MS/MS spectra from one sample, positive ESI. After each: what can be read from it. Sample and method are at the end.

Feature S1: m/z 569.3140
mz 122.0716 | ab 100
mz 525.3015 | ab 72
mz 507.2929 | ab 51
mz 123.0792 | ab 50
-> The ion is C24H50NaO13+. This ion alone may not settle the call. Elutes at 410 s.

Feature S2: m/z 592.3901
mz 89.0595 | ab 100 | ion C4H9O2+
mz 133.0859 | ab 64 | ion C6H13O3+
mz 87.0439 | ab 13 | ion C4H7O2+
mz 107.0701 | ab 10 | ion C4H11O3+
mz 177.1126 | ab 7 | ion C8H17O4+
mz 103.0388 | ab 6 | ion C4H7O3+
mz 90.0628 | ab 5
mz 122.0711 | ab 5
mz 134.0892 | ab 5
mz 131.0701 | ab 4
-> Ion C26H58NO13+, likely [M+NH4]+ of C26H54O13; structure open. Class: Organooxygen compounds. Elutes at 412 s.
Possible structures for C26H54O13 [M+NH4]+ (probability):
- CCOCCOCCOCCOCCOCCOCCOCCOCCOCCOCCOCCOCCO (16%)
- OCCOCCOCCOCCOCCOCCCCOCCOCCOCCOCCOCCOCCO (9%)
- not listed (75%)

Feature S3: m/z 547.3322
mz 89.0595 | ab 100 | ion C4H9O2+ (piece *CCOCCO)
mz 133.0859 | ab 40 | ion C6H13O3+ (piece *CCOCCOCCO)
mz 117.0546 | ab 19 | ion C5H9O3+
mz 87.0439 | ab 15 | ion C4H7O2+
mz 107.0701 | ab 10 | ion C4H11O3+ (piece *OCCOCCO)
mz 122.0713 | ab 7
mz 124.0868 | ab 4
mz 123.0786 | ab 4
mz 177.1115 | ab 3
-> Likely dodecaethylene glycol, OCCOCCOCCOCCOCCOCCOCCOCCOCCOCCOCCOCCO (C24H50O13, [M+H]+). Elutes at 413 s.
Possible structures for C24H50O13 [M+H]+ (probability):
- dodecaethylene glycol, OCCOCCOCCOCCOCCOCCOCCOCCOCCOCCOCCOCCO (82%)
- not listed (18%)

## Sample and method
Source given for the study: environmental samples
Instrument: Q Exactive
Preparation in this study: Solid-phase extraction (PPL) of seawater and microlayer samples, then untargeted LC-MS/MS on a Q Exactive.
Material: total organic matter
Setting: seaspray mesocosm
Extract: solid-phase extraction (PPL)
Title: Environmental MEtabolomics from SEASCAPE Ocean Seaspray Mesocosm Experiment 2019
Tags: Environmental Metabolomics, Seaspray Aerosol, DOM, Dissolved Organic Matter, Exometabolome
